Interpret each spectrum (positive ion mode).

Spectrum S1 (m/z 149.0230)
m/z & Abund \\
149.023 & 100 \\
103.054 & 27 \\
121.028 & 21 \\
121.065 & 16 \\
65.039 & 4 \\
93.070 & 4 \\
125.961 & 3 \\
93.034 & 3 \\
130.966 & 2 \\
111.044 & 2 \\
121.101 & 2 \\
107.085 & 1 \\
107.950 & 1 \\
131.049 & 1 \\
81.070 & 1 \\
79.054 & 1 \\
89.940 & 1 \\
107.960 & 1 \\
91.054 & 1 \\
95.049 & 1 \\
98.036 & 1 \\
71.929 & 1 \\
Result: Ion formula C8H5O3+; adduct and structure open. tR 4.6 min.

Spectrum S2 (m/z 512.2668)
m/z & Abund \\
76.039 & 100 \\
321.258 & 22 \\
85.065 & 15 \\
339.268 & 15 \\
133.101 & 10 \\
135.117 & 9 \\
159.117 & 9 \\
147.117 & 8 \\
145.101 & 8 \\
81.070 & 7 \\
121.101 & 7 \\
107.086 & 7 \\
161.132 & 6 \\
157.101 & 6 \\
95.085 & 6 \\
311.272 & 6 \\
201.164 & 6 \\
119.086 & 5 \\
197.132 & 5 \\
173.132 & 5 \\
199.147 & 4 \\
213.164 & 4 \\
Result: Ion C26H42NO7S+, likely [M+H]+ of C26H41NO7S; structure open. Class: Steroids and steroid derivatives. tR 4.6 min.
Assigned peaks: 76.039 C2H6NO2+; 81.070 C6H9+; 85.065 C5H9O+; 95.085 C7H11+; 107.086 C8H11+; 119.086 C9H11+; 121.101 C9H13+; 133.101 C10H13+; 135.117 C10H15+; 145.101 C11H13+; 147.117 C11H15+; 157.101 C12H13+; 159.117 C12H15+; 161.132 C12H17+; 173.132 C13H17+; 197.132 C15H17+; 199.147 C15H19+; 201.164 C15H21+; 213.164 C16H21+; 311.272 C23H35+; 321.258 C24H33+; 339.268 C24H35O+
Candidates, with the chance of each: CC(CCC(=O)NCC(=O)O)C1CCC2C3CC=C4CC(OS(=O)(=O)O)CCC4(C)C3CCC12C as [M+H]+, p=0.27; CC(CCC(=O)NCC(=O)O)C1CCC2C3C(O)CC4CC(OS(=O)(=O)O)CCC4(C)C3CCC12C as [M+H-H2O]+, p=0.05; none of these, p=0.68

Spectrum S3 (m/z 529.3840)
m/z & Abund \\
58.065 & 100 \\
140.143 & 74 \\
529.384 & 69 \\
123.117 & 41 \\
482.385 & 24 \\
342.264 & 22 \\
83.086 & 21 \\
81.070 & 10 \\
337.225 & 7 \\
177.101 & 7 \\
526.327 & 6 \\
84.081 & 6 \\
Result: Ion C28H53N2O7+, likely [M+H]+ of C28H52N2O7; structure open. tR 5.1 min.
Assigned peaks: 58.065 C3H8N+; 81.070 C6H9+; 83.086 C6H11+; 84.081 C5H10N+; 123.117 C9H15+; 140.143 C9H18N+; 177.101 C10H13N2O+; 342.264 C19H36NO4+; 529.384 C28H53N2O7+ (precursor)

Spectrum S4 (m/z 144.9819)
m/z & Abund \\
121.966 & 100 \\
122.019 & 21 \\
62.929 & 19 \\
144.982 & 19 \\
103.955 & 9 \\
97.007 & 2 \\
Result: Likely inorganic or metal-containing ion. tR 5.6 min.

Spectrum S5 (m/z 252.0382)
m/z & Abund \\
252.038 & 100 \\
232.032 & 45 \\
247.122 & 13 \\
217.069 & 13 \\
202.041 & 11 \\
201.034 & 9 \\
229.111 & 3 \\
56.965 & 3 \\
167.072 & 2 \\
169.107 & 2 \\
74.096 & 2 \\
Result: Ion C13H9ClF2N+, likely [M+H]+ of C13H8ClF2N; structure open. Class: Indoles and derivatives. tR 5.9 min.
Assigned peaks: 201.034 C12H8ClN+•; 202.041 C12H9ClN+ loss of CF2; 217.069 C13H9F2N+•; 232.032 C13H8ClFN+ loss of HF; 252.038 C13H9ClF2N+ (precursor)
Candidates for C13H8ClF2N [M+H]+, with the chance of each: FC(F)n1c2ccccc2c2cc(Cl)ccc21 (in silico), p=0.16; FC(F)n1c2ccccc2c2ccc(Cl)cc21 (in silico), p=0.03; none of these, p=0.81

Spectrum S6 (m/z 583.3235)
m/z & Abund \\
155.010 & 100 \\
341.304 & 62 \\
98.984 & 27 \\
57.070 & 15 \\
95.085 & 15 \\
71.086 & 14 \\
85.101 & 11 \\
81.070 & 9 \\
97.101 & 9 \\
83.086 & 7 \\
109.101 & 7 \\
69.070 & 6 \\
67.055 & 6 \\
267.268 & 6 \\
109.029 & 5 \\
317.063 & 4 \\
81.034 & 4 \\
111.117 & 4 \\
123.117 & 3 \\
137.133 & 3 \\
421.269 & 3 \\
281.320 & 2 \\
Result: Likely the lipid LPI 18:0 (C27H53O12P, [M+H-H2O]+). tR 6.8 min.
Assigned peaks: 57.070 C4H9+; 67.055 C5H7+; 69.070 C5H9+; 71.086 C5H11+; 81.070 C6H9+; 83.086 C6H11+; 85.101 C6H13+; 95.085 C7H11+; 97.101 C7H13+; 98.984 H4O4P+; 109.029 C6H5O2+; 109.101 C8H13+; 155.010 C3H8O5P+; 267.268 C18H35O+; 317.063 C9H18O10P+; 341.304 C21H41O3+

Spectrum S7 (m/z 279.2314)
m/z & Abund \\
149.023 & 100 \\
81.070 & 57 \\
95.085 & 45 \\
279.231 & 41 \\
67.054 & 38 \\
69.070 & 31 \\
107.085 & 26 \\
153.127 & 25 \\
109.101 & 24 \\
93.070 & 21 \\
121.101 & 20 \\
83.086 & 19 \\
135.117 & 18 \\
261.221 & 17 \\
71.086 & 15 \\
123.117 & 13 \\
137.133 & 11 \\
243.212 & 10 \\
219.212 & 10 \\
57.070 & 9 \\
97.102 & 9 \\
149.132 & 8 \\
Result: Ion formula C18H31O2+; adduct and structure open. Class: Fatty Acyls. tR 6.9 min.
Assigned peaks: 57.070 C4H9+; 67.054 C5H7+; 69.070 C5H9+; 71.086 C5H11+; 81.070 C6H9+; 83.086 C6H11+; 93.070 C7H9+; 95.085 C7H11+; 97.102 C7H13+; 107.085 C8H11+; 109.101 C8H13+; 121.101 C9H13+; 123.117 C9H15+; 135.117 C10H15+; 137.133 C10H17+; 149.132 C11H17+; 153.127 C10H17O+; 261.221 C18H29O+ loss of H2O; 279.231 C18H31O2+ (precursor)

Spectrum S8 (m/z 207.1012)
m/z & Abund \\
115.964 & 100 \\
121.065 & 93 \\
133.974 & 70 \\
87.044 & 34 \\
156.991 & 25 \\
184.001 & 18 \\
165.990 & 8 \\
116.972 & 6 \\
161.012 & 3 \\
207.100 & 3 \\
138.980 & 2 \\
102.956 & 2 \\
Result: Tentative composition C12H15O3+. Much of the strong signal is not assigned to this ion. tR 7.3 min.

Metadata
Sample origin: Homo sapiens
MS platform: Q Exactive
Preparation in this study: Positive mode LC-MS/MS on Q Exactive with C8, C18 or polar C18 columns.
Sample: method: positive mode, C18 column, Q Exactive
Project: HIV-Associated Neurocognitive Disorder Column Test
Tags: HIV, plasma, CSF, C18, C18 polar
MassIVE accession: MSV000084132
